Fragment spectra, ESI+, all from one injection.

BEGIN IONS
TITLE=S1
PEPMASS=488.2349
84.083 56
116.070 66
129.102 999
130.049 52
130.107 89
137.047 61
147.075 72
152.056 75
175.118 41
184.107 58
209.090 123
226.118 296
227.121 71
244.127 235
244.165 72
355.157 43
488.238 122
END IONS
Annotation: [M+H]+ of C20H33N5O9; a weak lead is Ac-SDKP, CC(=O)NC(CO)C(=O)NC(CC(=O)O)C(=O)NC(CCCCN)C(=O)N1CCCC1C(=O)O or something close to it. Likely class: Polypeptides. Confidence 0.63. Eluted at 91 s.
Chance of each structure for C20H33N5O9 [M+H]+: Ac-SDKP, CC(=O)NC(CO)C(=O)NC(CC(=O)O)C(=O)NC(CCCCN)C(=O)N1CCCC1C(=O)O 0.63; none of these 0.37
Assigned peaks: m/z 116.070 C5H10NO2+; m/z 129.102 C6H13N2O+; m/z 137.047 C5H5N4O+; m/z 152.056 C5H6N5O+; m/z 226.118 C10H16N3O3+; m/z 488.238 C20H34N5O9+ precursor

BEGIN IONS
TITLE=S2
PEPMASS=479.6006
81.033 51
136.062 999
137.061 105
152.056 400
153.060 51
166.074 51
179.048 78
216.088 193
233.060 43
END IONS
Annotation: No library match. No confident formula. Fragments with one fitting formula: 136.062 C5H6N5+, 81.033 C5H5O+. Eluted at 177 s.

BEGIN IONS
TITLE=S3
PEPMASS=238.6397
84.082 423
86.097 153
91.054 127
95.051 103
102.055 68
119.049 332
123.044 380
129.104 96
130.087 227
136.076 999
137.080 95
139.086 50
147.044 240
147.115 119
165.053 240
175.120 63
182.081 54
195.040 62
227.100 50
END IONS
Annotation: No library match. No confident formula. Eluted at 80 s.

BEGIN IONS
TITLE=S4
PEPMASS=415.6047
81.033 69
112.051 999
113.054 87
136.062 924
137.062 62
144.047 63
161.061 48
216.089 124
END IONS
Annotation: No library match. No confident formula. Fragments with one fitting formula: 136.062 C5H6N5+, 112.051 C4H6N3O+, 81.033 C5H5O+. Eluted at 180 s.

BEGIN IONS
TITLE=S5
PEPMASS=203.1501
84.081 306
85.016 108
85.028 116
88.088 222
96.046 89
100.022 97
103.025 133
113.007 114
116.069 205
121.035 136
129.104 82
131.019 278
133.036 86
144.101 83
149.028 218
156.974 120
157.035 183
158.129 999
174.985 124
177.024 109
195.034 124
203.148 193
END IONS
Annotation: Ion formula probably C8H19N4O2+. The call may need more than this one scan. Confidence 0.77. Eluted at 41 s.
Chance of each structure for C8H18N4O2 [M+H]+: Symmetric dimethylarginine, CN=C(NC)NCCCC(N)C(=O)O 0.28; none of these 0.72
Assigned peaks: m/z 84.081 C5H10N+; m/z 85.028 C4H5O2+; m/z 144.101 C7H14NO2+ loss of CH5N3; m/z 158.129 C7H16N3O+ loss of CH3NO; m/z 203.148 C8H19N4O2+ precursor

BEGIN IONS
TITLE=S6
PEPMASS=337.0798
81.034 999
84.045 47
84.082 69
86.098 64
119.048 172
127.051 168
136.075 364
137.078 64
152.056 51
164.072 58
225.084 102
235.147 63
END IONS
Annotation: [M+H]+ of C11H17N2O8P; a weak lead is Cc1cn(C2CC(O)C(COP(=O)(O)CO)O2)c(=O)[nH]c1=O or something close to it. Confidence 0.51. Eluted at 124 s.
Assigned peaks: m/z 81.034 C5H5O+; m/z 84.045 C4H6NO+; m/z 84.082 C5H10N+; m/z 119.048 C8H7O+; m/z 127.051 C5H7N2O2+; m/z 136.075 C8H10NO+; m/z 152.056 C4H10NO5+

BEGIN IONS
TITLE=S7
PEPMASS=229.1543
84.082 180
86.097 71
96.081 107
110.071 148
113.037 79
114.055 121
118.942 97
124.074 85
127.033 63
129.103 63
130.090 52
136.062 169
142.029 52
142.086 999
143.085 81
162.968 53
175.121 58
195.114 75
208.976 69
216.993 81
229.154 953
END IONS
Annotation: Likely Tmap, CC(C(=O)N1CCCC1C(=O)[O-])[N+](C)(C)C (C11H21N2O3, [M]+). This scan alone may not settle the call. Confidence 0.72. Eluted at 73 s.
Chance of each structure for C11H20N2O3 [M]+: Tmap, CC(C(=O)N1CCCC1C(=O)[O-])[N+](C)(C)C 0.72; none of these 0.28
Assigned peaks: m/z 86.097 C5H12N+; m/z 96.081 C6H10N+; m/z 114.055 C5H8NO2+; m/z 142.086 C7H12NO2+ loss of C4H9NO; m/z 195.114 C10H15N2O2+ loss of CH6O; m/z 229.154 C11H21N2O3+ precursor

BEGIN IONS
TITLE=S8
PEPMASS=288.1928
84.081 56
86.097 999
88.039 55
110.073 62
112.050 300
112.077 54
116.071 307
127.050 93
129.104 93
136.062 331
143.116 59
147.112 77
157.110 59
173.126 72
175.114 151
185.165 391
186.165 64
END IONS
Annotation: Ion formula probably C13H26N3O4+. Confidence 0.73. Eluted at 127 s.
Assigned peaks: m/z 84.081 C5H10N+; m/z 86.097 C5H12N+; m/z 88.039 C3H6NO2+; m/z 112.050 C4H6N3O+; m/z 116.071 C5H10NO2+; m/z 127.050 C5H7N2O2+; m/z 147.112 C6H15N2O2+; m/z 185.165 C10H21N2O+

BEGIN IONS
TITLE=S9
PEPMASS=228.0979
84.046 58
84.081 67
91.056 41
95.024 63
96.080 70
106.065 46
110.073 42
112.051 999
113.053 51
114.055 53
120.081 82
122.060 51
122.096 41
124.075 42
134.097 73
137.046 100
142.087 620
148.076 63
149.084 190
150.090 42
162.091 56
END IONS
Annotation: Likely Deoxycytidine, N=c1ccn(C2CC(O)C(CO)O2)c(O)n1 (C9H13N3O4, [M+H]+). Confidence 0.81. Eluted at 52 s.
Chance of each structure for C9H13N3O4 [M+H]+: Deoxycytidine, N=c1ccn(C2CC(O)C(CO)O2)c(O)n1 0.81; none of these 0.19
Assigned peaks: m/z 84.081 C5H10N+; m/z 95.024 C4H3N2O+; m/z 96.080 C6H10N+; m/z 106.065 C7H8N+; m/z 112.051 C4H6N3O+; m/z 120.081 C8H10N+; m/z 122.060 C7H8NO+; m/z 122.096 C8H12N+; m/z 124.075 C7H10NO+; m/z 142.087 C7H12NO2+ loss of C2H2N2O2

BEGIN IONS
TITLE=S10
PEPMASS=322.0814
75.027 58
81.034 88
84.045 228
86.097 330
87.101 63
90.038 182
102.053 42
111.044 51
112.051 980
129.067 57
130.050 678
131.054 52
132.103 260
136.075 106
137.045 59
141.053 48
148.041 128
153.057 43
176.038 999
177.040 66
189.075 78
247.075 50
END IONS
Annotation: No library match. No confident formula. Fragments with one fitting formula: 130.050 C5H8NO3+, 112.051 C4H6N3O+, 111.044 C6H7O2+. Eluted at 58 s.

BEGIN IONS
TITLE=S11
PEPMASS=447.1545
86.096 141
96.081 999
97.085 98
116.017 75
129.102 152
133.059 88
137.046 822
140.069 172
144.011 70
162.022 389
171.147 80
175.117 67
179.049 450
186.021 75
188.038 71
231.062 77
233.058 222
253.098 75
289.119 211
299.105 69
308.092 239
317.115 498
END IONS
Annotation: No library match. Ranked ion formulas (unconfirmed): C17H27N4O8S+ 0.18. Fragments with one fitting formula: 137.046 C5H5N4O+, 96.081 C6H10N+, 86.096 C5H12N+. Eluted at 62 s.

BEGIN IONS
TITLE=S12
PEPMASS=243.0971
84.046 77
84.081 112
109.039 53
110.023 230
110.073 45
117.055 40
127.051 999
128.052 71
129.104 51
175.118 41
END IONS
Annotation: Likely Thymidine, Cc1cn(C2CC(O)C(CO)O2)c(=O)[nH]c1=O (C10H14N2O5, [M+H]+). Likely class: Pyrimidine nucleosides. Confidence 0.76. Eluted at 127 s.
Chance of each structure for C10H14N2O5 [M+H]+: Thymidine, Cc1cn(C2CC(O)C(CO)O2)c(=O)[nH]c1=O 0.76; CC=C1C(=O)NC(=O)N1C1CC(O)C(CO)O1 0.04; none of these 0.20
Assigned peaks: m/z 84.081 C5H10N+; m/z 109.039 C5H5N2O+; m/z 110.023 C5H4NO2+; m/z 117.055 C5H9O3+; m/z 127.051 C5H7N2O2+

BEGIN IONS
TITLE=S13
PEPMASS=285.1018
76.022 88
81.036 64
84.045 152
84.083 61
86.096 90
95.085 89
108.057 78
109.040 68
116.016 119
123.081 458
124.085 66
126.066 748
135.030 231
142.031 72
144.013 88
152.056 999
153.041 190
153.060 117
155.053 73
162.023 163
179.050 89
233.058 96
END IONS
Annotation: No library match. No confident formula. Fragments with one fitting formula: 135.030 C5H3N4O+, 126.066 C5H8N3O+, 123.081 C8H11O+, 95.085 C7H11+, 86.096 C5H12N+. Eluted at 176 s.

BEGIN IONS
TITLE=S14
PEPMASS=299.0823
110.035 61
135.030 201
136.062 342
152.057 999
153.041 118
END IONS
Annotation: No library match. No confident formula. Fragments with one fitting formula: 135.030 C5H3N4O+, 110.035 C4H4N3O+. Eluted at 179 s.

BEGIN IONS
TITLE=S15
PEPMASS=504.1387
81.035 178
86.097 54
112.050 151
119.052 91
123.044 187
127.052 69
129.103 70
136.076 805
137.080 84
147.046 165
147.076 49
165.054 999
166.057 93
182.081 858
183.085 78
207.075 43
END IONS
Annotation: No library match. No confident formula. Fragments with one fitting formula: 136.076 C8H10NO+, 123.044 C7H7O2+. Eluted at 62 s.

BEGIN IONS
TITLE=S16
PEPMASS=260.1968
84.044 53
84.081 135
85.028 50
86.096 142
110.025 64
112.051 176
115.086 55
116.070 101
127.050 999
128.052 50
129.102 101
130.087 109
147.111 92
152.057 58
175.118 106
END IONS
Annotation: Ion formula probably C12H26N3O3+. The call may need more than this one scan. Confidence 0.81. Eluted at 88 s.
Assigned peaks: m/z 84.044 C4H6NO+; m/z 84.081 C5H10N+; m/z 85.028 C4H5O2+; m/z 86.096 C5H12N+; m/z 110.025 C5H4NO2+; m/z 112.051 C4H6N3O+; m/z 115.086 C5H11N2O+; m/z 116.070 C5H10NO2+; m/z 127.050 C5H7N2O2+; m/z 129.102 C6H13N2O+; m/z 130.087 C6H12NO2+

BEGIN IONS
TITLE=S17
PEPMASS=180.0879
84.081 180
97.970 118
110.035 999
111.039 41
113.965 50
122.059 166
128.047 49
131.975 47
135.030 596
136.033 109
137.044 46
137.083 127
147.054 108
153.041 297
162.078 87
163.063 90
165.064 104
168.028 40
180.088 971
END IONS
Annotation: Tentatively CN(C)c1nc2nc[nH]c2c(=O)[nH]1 (C7H9N5O, [M+H]+). Likely class: Imidazopyrimidines. Confidence 0.51. Eluted at 90 s.
Chance of each structure for C7H9N5O [M+H]+: CN(C)c1nc2nc[nH]c2c(=O)[nH]1 0.51; none of these 0.49
Assigned peaks: m/z 84.081 C5H10N+ loss of C2N4O; m/z 110.035 C4H4N3O+ loss of C3H6N2; m/z 135.030 C5H3N4O+ loss of C2H7N; m/z 137.083 C6H9N4+ loss of HNCO; m/z 147.054 C6H5N5+•; m/z 162.078 C7H8N5+ loss of H2O; m/z 165.064 C6H7N5O+•; m/z 180.088 C7H10N5O+ precursor

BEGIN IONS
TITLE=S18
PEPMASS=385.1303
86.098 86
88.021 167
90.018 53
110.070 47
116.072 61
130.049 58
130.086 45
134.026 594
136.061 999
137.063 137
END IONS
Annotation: Likely S-adenosylhomocysteine, Nc1ncnc2c1ncn2C1OC(CSCCC(N)C(=O)O)C(O)C1O (C14H20N6O5S, [M+H]+). Likely class: 5'-deoxyribonucleosides. Confidence 0.89. Eluted at 63 s.
Chance of each structure for C14H20N6O5S [M+H]+: S-adenosylhomocysteine, Nc1ncnc2c1ncn2C1OC(CSCCC(N)C(=O)O)C(O)C1O 0.89; none of these 0.11
Assigned peaks: m/z 88.021 C3H6NS+; m/z 90.018 C2H4NO3+; m/z 130.086 C6H12NO2+; m/z 134.026 C4H8NO2S+

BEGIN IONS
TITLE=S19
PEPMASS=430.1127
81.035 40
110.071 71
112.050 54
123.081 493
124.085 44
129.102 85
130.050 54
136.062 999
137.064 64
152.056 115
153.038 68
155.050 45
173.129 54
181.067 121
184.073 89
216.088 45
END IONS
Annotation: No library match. No confident formula. Fragments with one fitting formula: 173.129 C8H17N2O2+, 136.062 C5H6N5+, 129.102 C6H13N2O+, 123.081 C8H11O+, 112.050 C4H6N3O+, 110.071 C5H8N3+. Eluted at 178 s.

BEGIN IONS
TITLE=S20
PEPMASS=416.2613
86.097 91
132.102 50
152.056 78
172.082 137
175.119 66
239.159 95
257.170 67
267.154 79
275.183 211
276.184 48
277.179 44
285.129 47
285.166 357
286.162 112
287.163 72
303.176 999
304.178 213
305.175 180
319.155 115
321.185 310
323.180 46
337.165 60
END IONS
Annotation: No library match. No confident formula. Fragments with one fitting formula: 132.102 C6H14NO2+, 86.097 C5H12N+. Eluted at 59 s.

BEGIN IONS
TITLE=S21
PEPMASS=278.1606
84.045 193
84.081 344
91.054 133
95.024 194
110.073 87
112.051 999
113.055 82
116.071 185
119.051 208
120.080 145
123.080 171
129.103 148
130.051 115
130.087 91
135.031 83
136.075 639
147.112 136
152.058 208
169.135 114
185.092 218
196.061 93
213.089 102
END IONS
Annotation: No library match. No confident formula. Fragments with one fitting formula: 116.071 C5H10NO2+, 112.051 C4H6N3O+, 95.024 C4H3N2O+, 84.045 C4H6NO+. Eluted at 181 s.

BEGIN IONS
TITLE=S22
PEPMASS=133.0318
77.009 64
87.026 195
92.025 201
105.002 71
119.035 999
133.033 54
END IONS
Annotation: The ion is C5H9O2S+. This ion alone may not settle the call. Much of the strong signal is not assigned to this ion. Eluted at 48 s.

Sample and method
Sample origin: Kyphosus vaigiensis
Instrument: maXis
Preparation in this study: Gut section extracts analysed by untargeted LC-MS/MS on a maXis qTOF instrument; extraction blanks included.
Material: gut (foregut or midgut)
Setting: farmed
Treatment: mixed Sargassum and Gracilaria diet
Title: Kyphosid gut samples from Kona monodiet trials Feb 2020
